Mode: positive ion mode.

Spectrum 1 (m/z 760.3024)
95.0585 26
163.1235 28
167.0730 31
173.0580 29 C11H9O2+
185.0994 36
201.8635 30
205.0921 43
217.0772 33
218.0900 28
235.0918 51
247.1025 27
263.1064 26 C18H15O2+
265.1009 100 C21H13+
267.0063 34
267.1248 26
332.1103 29
340.1246 27 C12H22NO10+
401.1597 43 C22H25O7+
402.1669 28
419.1724 41
421.1746 26
425.0019 30
470.9328 42
598.2010 27 C23H36NO17+ (C11H14O lost)
627.3160 25
658.1628 28
667.0667 27
756.3912 31
What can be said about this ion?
Best ion formula, uncertain: C34H50NO18+. A better scan would help confirm this. Observed at 2.8 min.

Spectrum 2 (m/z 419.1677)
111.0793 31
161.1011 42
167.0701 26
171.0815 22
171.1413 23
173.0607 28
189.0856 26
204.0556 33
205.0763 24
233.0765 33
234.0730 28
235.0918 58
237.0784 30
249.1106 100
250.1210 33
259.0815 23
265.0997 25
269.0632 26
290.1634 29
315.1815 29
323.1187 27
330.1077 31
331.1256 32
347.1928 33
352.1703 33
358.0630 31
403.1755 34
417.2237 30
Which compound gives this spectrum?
Best ion formula, uncertain: C20H28NaO8+. Observed at 2.8 min.

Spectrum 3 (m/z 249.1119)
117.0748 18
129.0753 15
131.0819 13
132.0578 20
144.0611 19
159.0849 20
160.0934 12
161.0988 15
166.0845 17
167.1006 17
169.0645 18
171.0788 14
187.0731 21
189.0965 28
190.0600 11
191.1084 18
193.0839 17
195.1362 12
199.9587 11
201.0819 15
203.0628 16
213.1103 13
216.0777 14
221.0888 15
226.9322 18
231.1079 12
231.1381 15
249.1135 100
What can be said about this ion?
Best ion formula, uncertain: C14H17O4+. Some main peaks are unassigned, so the spectrum may be mixed. Observed at 2.8 min.

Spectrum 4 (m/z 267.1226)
98.9527 6
115.0766 5 C6H11O2+ (C8H8O3 lost)
116.0639 8
121.0967 5
128.0604 10
139.1104 5 C9H15O+ (C5H4O4 lost)
153.0763 7 C5H13O5+ (C9H6 lost)
158.0674 7
159.0839 7
161.0934 6
169.0642 5 C12H9O+ (C2H10O4 lost)
171.0839 6
183.0953 5
187.0773 10
190.1450 6
191.1012 6
199.0714 6
200.0908 5
200.9099 6
203.0685 6 C12H11O3+ (C2H8O2 lost)
205.0777 6
206.0911 5
216.0719 7
217.0929 7
221.1170 10 C13H17O3+ (CH2O2 lost)
231.0999 9 C14H15O3+ (2 H2O lost)
249.1140 100 C14H17O4+ (H2O lost)
250.1186 14
Annotation?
Best ion formula, uncertain: C14H19O5+. Observed at 2.8 min.

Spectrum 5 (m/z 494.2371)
131.0432 17
143.0940 21
145.0482 16 C6H9O4+
151.0427 20
166.0922 16
170.1311 16
177.0930 19
180.0905 15
181.0593 17
189.0965 21
194.1128 19
211.0746 100 C14H11O2+
212.0773 22
225.0915 23 C15H13O2+
226.0928 26 C7H16NO7+
235.1173 19 C10H19O6+
237.0891 29 C16H13O2+
243.0630 20 C14H11O4+
253.1286 16 C10H21O7+
255.1067 19 C9H19O8+
279.1374 99
280.1424 38
285.1609 16 C22H21+
297.1473 85 C19H21O3+ (C6H15NO6 lost)
297.2130 19
298.1532 16
315.1598 39 C19H23O4+ (C6H13NO5 lost)
317.1561 16 C22H21O2+ (C3H15NO7 lost)
What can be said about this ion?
Best ion formula, uncertain: C25H36NO9+. A better scan would help confirm this. Observed at 2.8 min.

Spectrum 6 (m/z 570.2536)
159.0838 7
174.0706 10
176.0891 7
181.0616 9
189.0897 30 C12H13O2+
190.1066 10 C8H16NO4+
201.0086 8
201.0899 16 C13H13O2+
217.0724 7
219.1004 100 C13H15O3+
220.1063 31
220.1328 8 C13H18NO2+
221.1095 7
234.9954 7
237.0630 8
237.1133 33 C13H17O4+
238.1162 10
268.1574 7
285.1106 7 C17H17O4+
297.1033 8
313.0815 7
315.1179 8
325.0869 9
343.0962 8
344.0735 7
344.1066 7
494.2512 10
568.2649 9
Best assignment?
Best ion formula, uncertain: C27H40NO12+. Observed at 2.8 min.
Possible structures for C27H36O12 [M+NH4]+ (probability): 5'-Methoxyisolariciresinol 3alpha-O-beta-glucopyranoside, COc1cc2c(cc1O)C(c1cc(OC)c(O)c(OC)c1)C(COC1OC(CO)C(O)C(O)C1O)C(CO)C2 (20%); COc1cc2c(cc1O)C(c1cc(OC)c(O)c(OC)c1)C(CO)C(COC1OC(CO)C(O)C(O)C1O)C2 (12%); none of these (68%)

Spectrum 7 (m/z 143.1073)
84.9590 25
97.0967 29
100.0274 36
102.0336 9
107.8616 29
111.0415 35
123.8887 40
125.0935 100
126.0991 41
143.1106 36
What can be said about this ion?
Composition C8H15O2+; not identified further. A better scan would help confirm this. Some main peaks are unassigned, so the spectrum may be mixed. Observed at 2.8 min.

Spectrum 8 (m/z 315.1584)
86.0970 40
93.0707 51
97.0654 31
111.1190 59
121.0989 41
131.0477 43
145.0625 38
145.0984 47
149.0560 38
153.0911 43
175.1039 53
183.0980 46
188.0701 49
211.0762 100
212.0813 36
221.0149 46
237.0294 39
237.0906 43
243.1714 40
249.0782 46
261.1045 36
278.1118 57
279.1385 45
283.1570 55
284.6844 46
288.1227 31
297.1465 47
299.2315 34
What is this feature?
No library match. No formula scored well. Mass differences fit H2O to 297.1465, 2 H2O to 279.1385. Low-mass fragments fit 93.0707 C7H9+, 86.0970 C5H12N+. Often a marker: 86.0970 (leucine or isoleucine immonium); isomers are possible. Observed at 2.8 min.

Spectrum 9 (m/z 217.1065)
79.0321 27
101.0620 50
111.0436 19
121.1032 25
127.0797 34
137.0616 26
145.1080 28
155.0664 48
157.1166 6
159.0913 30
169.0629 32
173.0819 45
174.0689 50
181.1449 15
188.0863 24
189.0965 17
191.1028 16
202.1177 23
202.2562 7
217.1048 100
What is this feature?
Composition C10H17O5+; not identified further. A better scan would help confirm this. Some main peaks are unassigned, so the spectrum may be mixed. Observed at 2.8 min.

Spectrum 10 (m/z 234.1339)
101.0580 10
111.0447 13 C6H7O2+ (C4H13NO3 lost)
125.0931 10
129.0504 9
146.0458 10
147.0662 11 C6H11O4+ (C4H9NO lost)
149.1687 13
155.0669 9
173.0843 55
173.1051 13
189.0500 12
217.1059 100 C10H17O5+ (NH3 lost)
218.1070 14
Which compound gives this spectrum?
[M+NH4]+ of C10H16O5; best candidate, uncertain: Lactone G (AA-DEG), O=C1CCCCC(=O)OCCOCCO1. A better scan would help confirm this. Observed at 2.8 min.
Possible structures for C10H16O5 [M+NH4]+ (probability): Lactone G (AA-DEG), O=C1CCCCC(=O)OCCOCCO1 (60%); 6-(2-ethenoxyethoxy)-6-oxohexanoic acid, C=COCCOC(=O)CCCCC(=O)O (3%); none of these (37%)

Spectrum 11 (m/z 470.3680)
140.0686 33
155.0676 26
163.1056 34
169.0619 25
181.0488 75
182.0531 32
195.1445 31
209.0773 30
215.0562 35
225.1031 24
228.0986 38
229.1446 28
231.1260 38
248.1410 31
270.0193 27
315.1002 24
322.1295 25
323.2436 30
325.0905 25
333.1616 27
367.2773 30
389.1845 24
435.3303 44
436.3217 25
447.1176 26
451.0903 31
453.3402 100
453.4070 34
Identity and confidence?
Best ion formula, uncertain: C24H48N5O4+. The call may need more than this one scan. Observed at 2.9 min.

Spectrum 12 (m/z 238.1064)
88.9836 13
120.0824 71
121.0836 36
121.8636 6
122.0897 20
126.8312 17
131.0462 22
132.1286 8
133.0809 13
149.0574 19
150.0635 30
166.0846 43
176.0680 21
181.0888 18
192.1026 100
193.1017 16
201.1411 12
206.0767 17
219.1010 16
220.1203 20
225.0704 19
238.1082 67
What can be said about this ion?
C12H16NO4+; most likely C12H15NO4 as [M+H]+. No structure assigned. Some main peaks are unassigned, so the spectrum may be mixed. Observed at 2.9 min.

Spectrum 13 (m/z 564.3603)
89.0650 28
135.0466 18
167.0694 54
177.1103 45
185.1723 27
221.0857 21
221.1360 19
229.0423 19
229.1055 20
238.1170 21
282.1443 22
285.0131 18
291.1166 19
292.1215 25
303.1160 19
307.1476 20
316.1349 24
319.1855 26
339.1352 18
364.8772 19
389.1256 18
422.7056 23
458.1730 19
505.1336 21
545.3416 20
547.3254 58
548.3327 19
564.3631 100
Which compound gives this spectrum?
Best ion formula, uncertain: C24H54NO13+. A better scan would help confirm this. Observed at 2.9 min.

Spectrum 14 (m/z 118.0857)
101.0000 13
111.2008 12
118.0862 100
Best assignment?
Best ion formula, uncertain: C5H12NO2+. A better scan would help confirm this. Observed at 2.9 min.

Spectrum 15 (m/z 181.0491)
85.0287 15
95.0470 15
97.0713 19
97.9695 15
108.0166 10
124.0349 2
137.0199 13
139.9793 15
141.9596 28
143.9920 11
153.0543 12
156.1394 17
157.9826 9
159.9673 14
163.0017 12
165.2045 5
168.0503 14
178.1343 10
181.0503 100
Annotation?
Best ion formula, uncertain: C9H9O4+. A better scan would help confirm this. Some main peaks are unassigned, so the spectrum may be mixed. Observed at 3.0 min.

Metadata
Source: Homo sapiens
MS platform: maXis
Time: week 5.5
Material: skin swab, Foot
Clinical group: healthy
Treatment: common beauty products applied
Method: C18 positive ESI, maXis Q-TOF
Title: BP-Microbiome Skin samples 12 volunteers
